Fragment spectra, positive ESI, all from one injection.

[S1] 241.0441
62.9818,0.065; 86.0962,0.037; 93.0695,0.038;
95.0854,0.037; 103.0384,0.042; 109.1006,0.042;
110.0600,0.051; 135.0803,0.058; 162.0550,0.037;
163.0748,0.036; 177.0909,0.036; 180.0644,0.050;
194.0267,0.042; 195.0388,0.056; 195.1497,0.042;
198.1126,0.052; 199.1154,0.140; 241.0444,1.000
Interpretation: Neutral losses: CH2O2 to 195.0388. Small ions: 110.0600 C6H8NO+, 103.0384 C4H7O3+. Observed at 2.4 min.

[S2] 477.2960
69.0698,0.049 = C5H9+; 81.0696,0.040 = C6H9+; 83.0853,0.029 = C6H11+;
91.0539,0.020 = C7H7+; 95.0852,0.041 = C7H11+; 105.0695,0.038 = C8H9+;
109.1009,0.025 = C8H13+; 119.0852,0.026 = C9H11+; 149.1319,0.019 = C11H17+;
161.1321,0.089 = C12H17+; 162.1348,0.019; 189.1268,0.019 = C13H17O+;
261.1842,0.024 = C17H25O2+; 304.2621,0.026; 315.2307,0.037 = C21H31O2+;
397.3272,0.172; 398.3313,0.027; 477.2960,1.000 = C29H42NaO4+ precursor
Interpretation: Ion formula C29H42NaO4+; adduct and structure open. This ion alone may not settle the call. Observed at 8.1 min.

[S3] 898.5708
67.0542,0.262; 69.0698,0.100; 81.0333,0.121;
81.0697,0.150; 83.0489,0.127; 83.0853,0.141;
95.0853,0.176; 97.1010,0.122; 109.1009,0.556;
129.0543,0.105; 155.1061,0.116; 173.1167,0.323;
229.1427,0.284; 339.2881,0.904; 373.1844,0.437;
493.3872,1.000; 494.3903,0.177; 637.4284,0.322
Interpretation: Small ions: 173.1167 C9H17O3+, 155.1061 C9H15O2+, 129.0543 C6H9O3+, 109.1009 C8H13+, 97.1010 C7H13+, 95.0853 C7H11+, 83.0853 C6H11+, 83.0489 C5H7O+, 81.0697 C6H9+, 81.0333 C5H5O+, 69.0698 C5H9+, 67.0542 C5H7+. Observed at 7.9 min.

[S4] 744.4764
67.0542,0.091 = C5H7+; 71.0490,0.073 = C4H7O+; 81.0697,0.076 = C6H9+;
86.0962,0.501 = C5H12N+; 95.0853,0.079 = C7H11+; 109.1009,0.110 = C8H13+;
146.9813,0.454 = C2H5NaO4P+; 306.2781,0.085 = C20H36NO+; 307.2816,0.083;
308.2932,0.184 = C20H38NO+; 339.2873,0.066 = C21H39O3+; 507.4025,0.057 = C31H55O5+;
561.4104,1.000 = C32H58NaO6+; 562.4139,0.230; 603.5312,0.053;
685.4017,0.406 = C34H63NaO10P+ (loss of C3H9N); 686.4043,0.098; 744.4754,0.154 = C37H72NNaO10P+ precursor
Interpretation: Ion C37H72NNaO10P+, likely [M+Na]+ of C37H72NO10P; structure open. Observed at 8.1 min.

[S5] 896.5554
67.0542,0.396 = C5H7+; 69.0698,0.117 = C5H9+; 81.0333,0.159 = C5H5O+;
81.0697,0.303 = C6H9+; 83.0489,0.135 = C5H7O+; 83.0853,0.118 = C6H11+;
95.0853,0.294 = C7H11+; 109.1009,0.724 = C8H13+; 129.0543,0.124 = C6H9O3+;
155.1061,0.131 = C9H15O2+; 173.1168,0.387 = C9H17O3+; 229.1427,0.370 = C12H21O4+;
337.2726,1.000 = C21H37O3+; 338.2759,0.118; 373.1844,0.515 = C18H29O8+;
491.3715,0.954 = C30H51O5+; 492.3747,0.182; 635.4127,0.377
Interpretation: Ion C44H82NO17+, likely [M+NH4]+ of C44H78O17; structure open. Observed at 7.5 min.

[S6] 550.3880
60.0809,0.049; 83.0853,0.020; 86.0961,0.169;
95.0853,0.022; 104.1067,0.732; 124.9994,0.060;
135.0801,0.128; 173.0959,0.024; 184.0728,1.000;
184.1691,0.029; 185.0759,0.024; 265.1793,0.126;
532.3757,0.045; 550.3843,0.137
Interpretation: Candidate ion formulas, none certain: C35H52NO4+ 0.87. Assuming C35H52NO4+: main product ions: 532.3757 C35H50NO3+, 265.1793 C16H25O3+, 135.0801 C9H11O+, 104.1067 C5H14NO+, 86.0961 C5H12N+, 60.0809 C3H10N+. Observed at 7.2 min.

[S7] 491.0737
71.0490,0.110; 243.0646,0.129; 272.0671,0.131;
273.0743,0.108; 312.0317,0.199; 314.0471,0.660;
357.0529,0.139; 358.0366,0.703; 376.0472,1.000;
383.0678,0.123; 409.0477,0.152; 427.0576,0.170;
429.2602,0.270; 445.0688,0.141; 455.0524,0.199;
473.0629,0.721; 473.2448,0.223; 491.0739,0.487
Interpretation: Neutral losses: H2O to 473.0629, 2 H2O to 455.0524, CH2O2 to 445.0688, CH2O2 + H2O to 427.0576. Small ions: 71.0490 C4H7O+. Candidate ion formulas, none certain: C21H19N2O10S+ 0.41. Observed at 4.5 min.

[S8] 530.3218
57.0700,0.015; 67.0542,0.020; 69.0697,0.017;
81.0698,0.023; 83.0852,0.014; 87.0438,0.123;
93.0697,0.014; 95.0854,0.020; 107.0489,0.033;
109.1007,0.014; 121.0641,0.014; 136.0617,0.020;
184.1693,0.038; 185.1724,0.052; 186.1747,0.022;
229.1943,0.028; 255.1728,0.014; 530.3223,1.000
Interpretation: Small ions: 136.0617 C5H6N5+, 121.0641 C8H9O+, 109.1007 C8H13+, 107.0489 C7H7O+, 95.0854 C7H11+, 93.0697 C7H9+, 87.0438 C4H7O2+, 83.0852 C6H11+, 81.0698 C6H9+, 69.0697 C5H9+, 67.0542 C5H7+, 57.0700 C4H9+. Often a marker: 136.0617 (protonated adenine); isomers are possible. Observed at 7.4 min.

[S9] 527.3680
84.0806,0.056 = C5H10N+; 87.0438,0.213 = C4H7O2+; 102.0911,0.101 = C5H12NO+;
123.1166,0.067 = C9H15+; 144.1015,1.000 = C7H14NO2+; 145.1048,0.021;
162.0754,0.026; 170.1167,0.081 = C9H16NO2+; 184.1692,0.166 = C11H22NO+;
202.1073,0.114 = C9H16NO4+; 226.1799,0.029; 241.0436,0.052;
302.1945,0.086 = C15H28NO5+; 387.2460,0.038; 427.2791,0.115 = C22H39N2O6+;
527.3677,0.606 = C28H51N2O7+ precursor
Interpretation: Best ion formula, uncertain: C28H51N2O7+. Observed at 2.3 min.

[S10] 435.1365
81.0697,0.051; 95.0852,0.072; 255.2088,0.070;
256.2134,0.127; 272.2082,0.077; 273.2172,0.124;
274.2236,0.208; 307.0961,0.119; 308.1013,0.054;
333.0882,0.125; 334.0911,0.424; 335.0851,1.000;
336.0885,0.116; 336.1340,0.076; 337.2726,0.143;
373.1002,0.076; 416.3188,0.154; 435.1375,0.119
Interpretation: Small ions: 95.0852 C7H11+, 81.0697 C6H9+. Observed at 6.7 min.

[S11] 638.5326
60.0445,0.646; 67.0542,0.562 = C5H7+; 69.0698,0.485 = C5H9+;
81.0697,1.000 = C6H9+; 95.0853,0.962 = C7H11+; 97.1009,0.352 = C7H13+;
107.0851,0.399 = C8H11+; 109.1008,0.795 = C8H13+; 121.1010,0.563;
123.1163,0.343 = C9H15+; 135.1164,0.381 = C10H15+; 261.2205,0.722 = C18H29O+;
264.2676,0.380 = C18H34N+; 279.2310,0.771 = C18H31O2+; 282.2784,0.431 = C18H36NO+;
333.2024,0.367; 557.4533,0.852 = C36H61O4+ (loss of C2H11NO2); 620.5960,0.534
Interpretation: Best ion formula, uncertain: C38H72NO6+. Observed at 9.4 min.

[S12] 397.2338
57.0700,0.442 = C4H9+; 69.0698,0.616 = C5H9+; 71.0854,0.498 = C5H11+;
81.0697,0.838 = C6H9+; 83.0853,0.670 = C6H11+; 85.1009,0.324 = C6H13+;
95.0852,1.000 = C7H11+; 97.1009,0.741 = C7H13+; 109.1009,0.630 = C8H13+;
111.1166,0.325 = C8H15+; 133.1008,0.338 = C10H13+; 147.1163,0.327 = C11H15+;
155.1426,0.689 = C10H19O+; 161.1319,0.307 = C12H17+; 245.2257,0.462 = C18H29+;
263.2363,0.519; 281.2465,0.397; 299.2571,0.521
Interpretation: Best ion formula, uncertain: C25H33O4+. Observed at 5.1 min.

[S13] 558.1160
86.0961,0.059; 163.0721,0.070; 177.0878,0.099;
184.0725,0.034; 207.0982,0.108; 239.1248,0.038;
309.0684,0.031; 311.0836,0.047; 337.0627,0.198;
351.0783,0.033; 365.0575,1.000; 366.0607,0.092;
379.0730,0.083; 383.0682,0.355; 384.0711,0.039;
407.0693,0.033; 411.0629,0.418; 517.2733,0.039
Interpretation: Small ions: 86.0961 C5H12N+. Candidate ion formulas, none certain: C19H25N3NaO15+ 0.09. Observed at 4.0 min.

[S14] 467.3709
57.0700,0.309 = C4H9+; 67.0542,0.611 = C5H7+; 69.0698,0.118 = C5H9+;
71.0854,0.301 = C5H11+; 81.0697,0.224 = C6H9+; 83.0853,0.181 = C6H11+;
85.1009,0.179 = C6H13+; 95.0853,0.282 = C7H11+; 97.1010,0.088 = C7H13+;
109.1009,1.000 = C8H13+; 119.0852,0.081 = C9H11+; 123.1165,0.061 = C9H15+;
133.1008,0.091 = C10H13+; 155.1062,0.064 = C9H15O2+; 173.1168,0.258 = C9H17O3+;
188.0701,0.121; 239.2366,0.058 = C16H31O+; 467.3728,0.701 = C28H51O5+ precursor
Interpretation: Best ion formula, uncertain: C28H51O5+. Observed at 7.8 min.

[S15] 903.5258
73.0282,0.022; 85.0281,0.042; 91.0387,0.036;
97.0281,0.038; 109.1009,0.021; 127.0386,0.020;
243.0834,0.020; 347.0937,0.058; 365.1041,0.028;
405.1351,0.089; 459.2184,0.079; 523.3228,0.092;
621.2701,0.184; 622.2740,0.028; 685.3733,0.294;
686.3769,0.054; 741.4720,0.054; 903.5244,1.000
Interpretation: Neutral losses: C6H10O5 to 741.4720. Small ions: 127.0386 C6H7O3+, 109.1009 C8H13+, 97.0281 C5H5O2+, 91.0387 C3H7O3+, 85.0281 C4H5O2+, 73.0282 C3H5O2+. Observed at 7.9 min.

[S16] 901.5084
73.0282,0.023 = C3H5O2+; 85.0282,0.038 = C4H5O2+; 91.0387,0.035 = C3H7O3+;
97.0282,0.039 = C5H5O2+; 109.1009,0.032 = C8H13+; 127.0386,0.023 = C6H7O3+;
243.0830,0.024 = C9H16NaO6+; 347.0934,0.055 = C12H20NaO10+; 365.1039,0.026 = C12H22NaO11+;
405.1351,0.094 = C15H26NaO11+; 459.2185,0.102 = C20H36NaO10+; 521.3071,0.091 = C27H46NaO8+;
621.2698,0.237 = C26H46NaO15+; 622.2718,0.033; 683.3572,0.239 = C33H56NaO13+;
684.3607,0.039; 739.4563,0.068 = C38H68NaO12+; 901.5090,1.000 = C44H78NaO17+ precursor
Interpretation: Ion C44H78NaO17+, likely [M+Na]+ of C44H78O17; structure open. This ion alone may not settle the call. Observed at 7.5 min.

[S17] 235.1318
57.0700,0.608 = C4H9+; 81.0697,0.069 = C6H9+; 95.0852,0.074 = C7H11+;
119.0852,0.079 = C9H11+; 161.0594,0.086 = C10H9O2+ (loss of C4H10O); 161.0956,0.177 = C11H13O+ (loss of C3H6O2);
174.0671,0.099 = C11H10O2+•; 175.0750,0.286 = C11H11O2+ (loss of C3H8O); 175.1108,0.097 = C12H15O+ (loss of C2H4O2);
179.0698,0.536 = C10H11O3+ (loss of C4H8); 185.0594,0.129; 189.0906,0.338 = C12H13O2+ (loss of C2H6O);
189.1265,0.087 = C13H17O+ (loss of CH2O2); 191.0698,0.363 = C11H11O3+ (loss of C3H8); 193.0490,0.309;
217.0853,0.815; 217.1185,0.125; 235.1321,1.000 = C14H19O3+ precursor
Interpretation: Ion formula C14H19O3+; adduct and structure open. Observed at 5.5 min.
Chance of each structure for C14H18O3 [M+H]+: Stiripentol, CC(C)(C)C(O)C=Cc1ccc2c(c1)OCO2 (15%); not listed (85%)

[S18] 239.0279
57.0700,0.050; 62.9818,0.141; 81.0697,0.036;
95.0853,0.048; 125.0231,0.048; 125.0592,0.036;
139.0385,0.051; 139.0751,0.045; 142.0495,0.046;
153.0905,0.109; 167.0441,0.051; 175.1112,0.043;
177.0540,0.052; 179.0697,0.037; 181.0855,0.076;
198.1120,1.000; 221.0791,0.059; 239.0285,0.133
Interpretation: Small ions: 139.0385 C7H7O3+. Observed at 1.5 min.

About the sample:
Source: Alternaria
Acquired on: Q Exactive
Sample: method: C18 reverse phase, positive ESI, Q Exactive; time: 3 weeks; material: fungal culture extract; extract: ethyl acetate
Title: Chemical and Genetic Fungal Diversity
